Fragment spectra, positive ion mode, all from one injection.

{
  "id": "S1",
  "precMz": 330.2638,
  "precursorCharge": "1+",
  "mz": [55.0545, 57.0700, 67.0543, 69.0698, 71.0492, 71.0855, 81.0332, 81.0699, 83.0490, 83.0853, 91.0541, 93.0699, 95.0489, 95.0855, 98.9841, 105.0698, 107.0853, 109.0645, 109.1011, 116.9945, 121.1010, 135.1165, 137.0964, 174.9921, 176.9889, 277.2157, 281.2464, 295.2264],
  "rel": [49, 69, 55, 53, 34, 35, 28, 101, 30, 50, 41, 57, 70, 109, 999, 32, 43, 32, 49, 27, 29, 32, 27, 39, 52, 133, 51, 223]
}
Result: Ion C18H36NO4+, likely [M+NH4]+ of C18H32O4; structure open. Much of the strong signal is not assigned to this ion. tR 421 s.

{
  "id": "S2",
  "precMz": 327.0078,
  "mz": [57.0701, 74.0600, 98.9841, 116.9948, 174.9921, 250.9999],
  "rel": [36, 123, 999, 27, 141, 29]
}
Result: Tentative composition C9H19Cl3O4P+. Class: Organic phosphoric acids and derivatives. tR 422 s.
Ranked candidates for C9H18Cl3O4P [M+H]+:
Tris(1-chloro-2-propyl)phosphate, CC(CCl)OP(=O)(OC(C)CCl)OC(C)CCl, p=0.30
Tris(2-chloropropyl) phosphate, CC(Cl)COP(=O)(OCC(C)Cl)OCC(C)Cl, p=0.04
none of these, p=0.66

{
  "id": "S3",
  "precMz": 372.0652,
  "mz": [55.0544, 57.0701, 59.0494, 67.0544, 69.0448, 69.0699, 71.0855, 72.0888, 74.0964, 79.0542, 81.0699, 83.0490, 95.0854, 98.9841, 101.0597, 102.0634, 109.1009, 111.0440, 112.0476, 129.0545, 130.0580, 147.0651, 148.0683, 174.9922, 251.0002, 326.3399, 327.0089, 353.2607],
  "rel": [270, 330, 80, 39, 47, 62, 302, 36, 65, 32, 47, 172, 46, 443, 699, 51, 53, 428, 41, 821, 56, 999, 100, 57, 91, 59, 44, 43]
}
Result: Fragments with one fitting formula: 147.0651 C6H11O4+, 129.0545 C6H9O3+, 111.0440 C6H7O2+, 109.1009 C8H13+, 101.0597 C5H9O2+, 83.0490 C5H7O+, 74.0964 C4H12N+, 71.0855 C5H11+, 69.0699 C5H9+, 59.0494 C3H7O+, 57.0701 C4H9+, 55.0544 C4H7+. tR 423 s.

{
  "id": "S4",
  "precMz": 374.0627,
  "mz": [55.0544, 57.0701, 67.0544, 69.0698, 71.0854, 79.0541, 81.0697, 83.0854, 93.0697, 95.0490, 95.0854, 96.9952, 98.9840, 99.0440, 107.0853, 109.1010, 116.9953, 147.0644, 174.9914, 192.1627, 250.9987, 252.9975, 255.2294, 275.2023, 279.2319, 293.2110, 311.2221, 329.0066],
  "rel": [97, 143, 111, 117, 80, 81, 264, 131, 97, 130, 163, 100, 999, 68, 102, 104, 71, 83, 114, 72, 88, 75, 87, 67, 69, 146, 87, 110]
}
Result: Ranked ion formulas (unconfirmed): C14H17NO9P+ 0.67. Top candidate: [M+H]+ of C14H16NO9P. Under C14H17NO9P+: peaks explained: 329.0066 C12H10O9P+, 147.0644 C6H11O4+, 109.1010 C8H13+, 107.0853 C8H11+, 99.0440 C5H7O2+, 98.9840 H4O4P+, 95.0854 C7H11+, 95.0490 C6H7O+, 93.0697 C7H9+, 83.0854 C6H11+, 81.0697 C6H9+, 79.0541 C6H7+, 71.0854 C5H11+, 69.0698 C5H9+, 67.0544 C5H7+, 57.0701 C4H9+, 55.0544 C4H7+. tR 423 s.

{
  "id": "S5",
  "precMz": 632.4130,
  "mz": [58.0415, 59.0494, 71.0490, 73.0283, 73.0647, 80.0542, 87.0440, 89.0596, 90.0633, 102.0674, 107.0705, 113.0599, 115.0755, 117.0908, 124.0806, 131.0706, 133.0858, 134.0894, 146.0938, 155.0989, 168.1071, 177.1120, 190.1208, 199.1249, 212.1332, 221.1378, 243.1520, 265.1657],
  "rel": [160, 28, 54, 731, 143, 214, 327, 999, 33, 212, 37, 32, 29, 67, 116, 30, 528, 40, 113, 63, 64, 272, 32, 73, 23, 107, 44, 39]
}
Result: Fragments with one fitting formula: 133.0858 C6H13O3+, 117.0908 C6H13O2+, 89.0596 C4H9O2+, 87.0440 C4H7O2+, 73.0647 C4H9O+, 73.0283 C3H5O2+, 71.0490 C4H7O+. tR 424 s.

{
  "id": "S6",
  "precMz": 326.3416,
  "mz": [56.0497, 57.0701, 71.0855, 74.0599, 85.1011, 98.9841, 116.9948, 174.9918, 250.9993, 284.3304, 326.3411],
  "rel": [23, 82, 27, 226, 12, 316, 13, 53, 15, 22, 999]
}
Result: Ion C21H44NO+, likely [M+H]+ of C21H43NO; structure open. tR 424 s.

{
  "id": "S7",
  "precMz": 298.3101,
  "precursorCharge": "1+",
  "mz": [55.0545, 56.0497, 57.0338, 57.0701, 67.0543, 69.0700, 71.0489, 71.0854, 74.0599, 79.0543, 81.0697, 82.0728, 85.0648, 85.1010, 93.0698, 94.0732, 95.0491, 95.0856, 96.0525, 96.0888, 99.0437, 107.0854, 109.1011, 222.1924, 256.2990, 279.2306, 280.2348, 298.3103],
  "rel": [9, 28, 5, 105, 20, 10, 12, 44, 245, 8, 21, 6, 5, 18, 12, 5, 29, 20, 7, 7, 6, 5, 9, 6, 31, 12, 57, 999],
  "assignment": ["", "C3H6N+", "", "C4H9+", "C5H7+", "C5H9+", "C4H7O+", "C5H11+", "C3H8NO+", "", "C6H9+", "", "", "C6H13+", "C7H9+", "", "", "C7H11+", "", "", "", "", "", "", "C17H38N+ loss of C2H2O", "", "", "C19H40NO+ precursor"]
}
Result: Ion C19H40NO+, likely [M+H]+ of C19H39NO; structure open. tR 424 s.
Ranked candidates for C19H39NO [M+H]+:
N-hexadecyl-N-methylacetamide, CCCCCCCCCCCCCCCCN(C)C(C)=O, p=0.10
none of these, p=0.90

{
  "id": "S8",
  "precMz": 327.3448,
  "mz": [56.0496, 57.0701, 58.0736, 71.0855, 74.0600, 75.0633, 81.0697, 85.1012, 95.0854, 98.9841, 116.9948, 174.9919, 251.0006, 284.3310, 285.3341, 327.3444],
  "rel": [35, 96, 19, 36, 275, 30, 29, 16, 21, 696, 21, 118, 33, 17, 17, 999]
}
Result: Tentative composition C21H44NO+. The selected precursor is its M+1 isotope peak. tR 425 s.

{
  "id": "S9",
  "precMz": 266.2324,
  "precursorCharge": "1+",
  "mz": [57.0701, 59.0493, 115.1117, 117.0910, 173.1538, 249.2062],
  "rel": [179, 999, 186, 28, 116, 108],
  "assignment": ["C4H9+", "C3H7O+", "C7H15O+", "", "C10H21O2+ loss of C3H11NO2", "C13H29O4+ loss of NH3"]
}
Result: [M+NH4]+ of C13H28O4; a weak lead is Tri(propylene glycol) butyl ether, CCCCOCC(C)OCC(C)OCC(C)O or something close to it. Class: Organooxygen compounds. tR 425 s.
Ranked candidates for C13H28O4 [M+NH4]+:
Tri(propylene glycol) butyl ether, CCCCOCC(C)OCC(C)OCC(C)O, p=0.19
3-[3-(3-butoxypropoxy)propoxy]propan-1-ol, CCCCOCCCOCCCOCCCO, p=0.14
none of these, p=0.67

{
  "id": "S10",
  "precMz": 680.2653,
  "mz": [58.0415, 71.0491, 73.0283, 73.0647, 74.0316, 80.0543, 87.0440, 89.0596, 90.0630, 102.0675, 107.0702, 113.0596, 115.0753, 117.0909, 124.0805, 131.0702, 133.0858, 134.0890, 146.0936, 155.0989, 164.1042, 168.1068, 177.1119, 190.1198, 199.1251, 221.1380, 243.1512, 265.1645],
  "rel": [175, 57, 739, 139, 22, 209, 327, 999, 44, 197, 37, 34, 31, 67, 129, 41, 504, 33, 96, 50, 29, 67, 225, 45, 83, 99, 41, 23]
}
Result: Fragments with one fitting formula: 133.0858 C6H13O3+, 117.0909 C6H13O2+, 89.0596 C4H9O2+, 87.0440 C4H7O2+, 73.0647 C4H9O+, 73.0283 C3H5O2+, 71.0491 C4H7O+. tR 425 s.

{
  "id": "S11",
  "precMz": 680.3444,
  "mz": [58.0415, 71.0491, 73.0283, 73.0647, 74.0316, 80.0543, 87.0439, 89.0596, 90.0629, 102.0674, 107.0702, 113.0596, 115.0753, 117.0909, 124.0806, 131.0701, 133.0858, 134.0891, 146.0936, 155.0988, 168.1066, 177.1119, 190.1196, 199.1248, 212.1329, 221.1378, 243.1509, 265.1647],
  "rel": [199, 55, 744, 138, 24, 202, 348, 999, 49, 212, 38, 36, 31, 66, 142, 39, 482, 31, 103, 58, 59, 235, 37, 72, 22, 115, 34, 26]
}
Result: Fragments with one fitting formula: 133.0858 C6H13O3+, 117.0909 C6H13O2+, 89.0596 C4H9O2+, 87.0439 C4H7O2+, 73.0647 C4H9O+, 73.0283 C3H5O2+, 71.0491 C4H7O+. tR 426 s.

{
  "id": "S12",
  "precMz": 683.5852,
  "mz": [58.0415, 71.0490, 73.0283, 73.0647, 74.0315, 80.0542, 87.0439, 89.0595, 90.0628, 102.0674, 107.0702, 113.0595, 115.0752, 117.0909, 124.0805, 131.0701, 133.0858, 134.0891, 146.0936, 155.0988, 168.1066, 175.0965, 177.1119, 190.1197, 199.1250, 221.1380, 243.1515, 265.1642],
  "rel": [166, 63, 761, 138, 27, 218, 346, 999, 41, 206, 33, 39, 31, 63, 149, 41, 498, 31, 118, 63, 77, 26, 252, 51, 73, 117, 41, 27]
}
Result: Fragments with one fitting formula: 133.0858 C6H13O3+, 117.0909 C6H13O2+, 89.0595 C4H9O2+, 87.0439 C4H7O2+, 73.0647 C4H9O+, 73.0283 C3H5O2+, 71.0490 C4H7O+. tR 426 s.

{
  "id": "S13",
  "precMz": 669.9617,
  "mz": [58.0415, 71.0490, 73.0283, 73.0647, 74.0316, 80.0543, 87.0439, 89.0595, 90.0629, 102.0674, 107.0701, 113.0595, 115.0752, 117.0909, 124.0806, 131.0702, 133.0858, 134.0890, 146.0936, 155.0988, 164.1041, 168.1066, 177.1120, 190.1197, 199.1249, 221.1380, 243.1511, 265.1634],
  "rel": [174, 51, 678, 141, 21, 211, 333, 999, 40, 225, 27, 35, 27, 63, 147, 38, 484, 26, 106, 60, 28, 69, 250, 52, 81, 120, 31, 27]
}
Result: Fragments with one fitting formula: 133.0858 C6H13O3+, 117.0909 C6H13O2+, 89.0595 C4H9O2+, 87.0439 C4H7O2+, 73.0647 C4H9O+, 73.0283 C3H5O2+, 71.0490 C4H7O+. tR 426 s.

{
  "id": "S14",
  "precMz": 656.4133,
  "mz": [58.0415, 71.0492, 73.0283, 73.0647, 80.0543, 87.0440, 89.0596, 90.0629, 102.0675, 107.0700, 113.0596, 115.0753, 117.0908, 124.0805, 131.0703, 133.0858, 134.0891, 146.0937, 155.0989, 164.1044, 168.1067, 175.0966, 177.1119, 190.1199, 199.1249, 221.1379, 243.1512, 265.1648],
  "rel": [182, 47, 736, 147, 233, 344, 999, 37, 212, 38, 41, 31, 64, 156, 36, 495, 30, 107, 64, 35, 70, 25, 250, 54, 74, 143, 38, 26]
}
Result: Ranked ion formulas (unconfirmed): C31H63NO11P+ 0.19. Fragments with one fitting formula: 133.0858 C6H13O3+, 117.0908 C6H13O2+, 89.0596 C4H9O2+, 87.0440 C4H7O2+, 73.0647 C4H9O+, 73.0283 C3H5O2+. tR 426 s.

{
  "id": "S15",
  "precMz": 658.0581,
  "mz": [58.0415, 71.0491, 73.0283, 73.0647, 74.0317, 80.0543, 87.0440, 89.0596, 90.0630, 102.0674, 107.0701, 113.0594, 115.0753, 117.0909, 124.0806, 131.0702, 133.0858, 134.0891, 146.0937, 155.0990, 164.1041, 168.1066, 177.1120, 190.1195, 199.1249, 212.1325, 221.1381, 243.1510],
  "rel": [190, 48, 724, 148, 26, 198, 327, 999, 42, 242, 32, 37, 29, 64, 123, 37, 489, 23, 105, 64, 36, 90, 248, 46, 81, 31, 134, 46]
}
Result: Fragments with one fitting formula: 133.0858 C6H13O3+, 117.0909 C6H13O2+, 89.0596 C4H9O2+, 87.0440 C4H7O2+, 73.0647 C4H9O+, 73.0283 C3H5O2+. tR 427 s.

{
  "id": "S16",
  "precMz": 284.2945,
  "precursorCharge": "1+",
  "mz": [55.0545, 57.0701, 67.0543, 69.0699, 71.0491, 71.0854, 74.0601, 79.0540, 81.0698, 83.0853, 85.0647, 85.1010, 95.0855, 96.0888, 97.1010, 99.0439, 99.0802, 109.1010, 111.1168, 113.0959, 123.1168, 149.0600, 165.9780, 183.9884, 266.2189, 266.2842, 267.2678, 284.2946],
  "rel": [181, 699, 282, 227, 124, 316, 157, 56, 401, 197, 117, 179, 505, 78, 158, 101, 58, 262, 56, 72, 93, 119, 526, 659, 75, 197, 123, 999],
  "assignment": ["C4H7+", "C4H9+", "C5H7+", "C5H9+", "C4H7O+", "C5H11+", "C3H8NO+", "C6H7+", "C6H9+", "C6H11+", "C5H9O+", "C6H13+", "C7H11+", "", "C7H13+", "", "C6H11O+", "C8H13+", "C8H15+", "C7H13O+", "C9H15+", "", "", "", "", "C18H36N+ loss of H2O", "C18H35O+ loss of NH3", "C18H38NO+ precursor"]
}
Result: Ion C18H38NO+, likely [M+H]+ of C18H37NO; structure open. tR 430 s.

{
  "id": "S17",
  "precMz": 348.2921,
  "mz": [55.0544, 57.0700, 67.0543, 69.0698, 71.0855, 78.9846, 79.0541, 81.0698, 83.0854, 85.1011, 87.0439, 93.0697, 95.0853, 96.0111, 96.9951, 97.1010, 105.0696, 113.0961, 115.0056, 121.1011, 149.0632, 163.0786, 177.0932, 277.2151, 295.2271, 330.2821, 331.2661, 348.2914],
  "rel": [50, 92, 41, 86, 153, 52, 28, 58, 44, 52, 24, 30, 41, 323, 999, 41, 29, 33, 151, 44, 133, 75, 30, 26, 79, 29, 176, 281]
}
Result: Mass differences fit NH3 to 331.2661. Fragments with one fitting formula: 85.1011 C6H13+, 81.0698 C6H9+, 71.0855 C5H11+, 69.0698 C5H9+, 57.0700 C4H9+, 55.0544 C4H7+. tR 430 s.

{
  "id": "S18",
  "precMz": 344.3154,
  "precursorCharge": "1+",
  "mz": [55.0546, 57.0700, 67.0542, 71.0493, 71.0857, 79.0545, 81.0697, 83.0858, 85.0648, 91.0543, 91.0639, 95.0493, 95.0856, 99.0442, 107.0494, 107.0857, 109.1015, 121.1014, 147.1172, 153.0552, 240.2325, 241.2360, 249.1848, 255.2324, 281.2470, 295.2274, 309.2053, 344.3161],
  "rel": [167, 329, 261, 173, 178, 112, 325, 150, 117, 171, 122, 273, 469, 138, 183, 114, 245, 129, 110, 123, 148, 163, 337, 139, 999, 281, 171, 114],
  "assignment": ["C4H7+", "C4H9+", "C5H7+", "C4H7O+", "C5H11+", "C6H7+", "C6H9+", "C6H11+", "C5H9O+", "C7H7+", "", "C6H7O+", "C7H11+", "C5H7O2+", "C7H7O+", "C8H11+", "C8H13+", "C9H13+", "C11H15+", "", "C15H30NO+", "", "", "C16H31O2+ loss of C4H11NO", "C18H33O2+ loss of C2H9NO", "", "", "C20H42NO3+ precursor"]
}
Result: Tentative composition C20H42NO3+. tR 431 s.

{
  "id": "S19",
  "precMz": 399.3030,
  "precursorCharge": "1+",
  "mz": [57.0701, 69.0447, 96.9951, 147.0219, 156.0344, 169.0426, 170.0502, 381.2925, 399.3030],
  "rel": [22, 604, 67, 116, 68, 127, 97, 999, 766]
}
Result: Ranked ion formulas (unconfirmed): C22H43N2O2S+ 0.28. Mass differences fit H2O to 381.2925. Fragments with one fitting formula: 69.0447 C3H5N2+. tR 433 s.

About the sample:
Mass spectrometer: Q Exactive
Run details: run type: blank
Dataset: BAAT knockout mouse metabolome
Keywords: Mouse, bile acid, BAAT
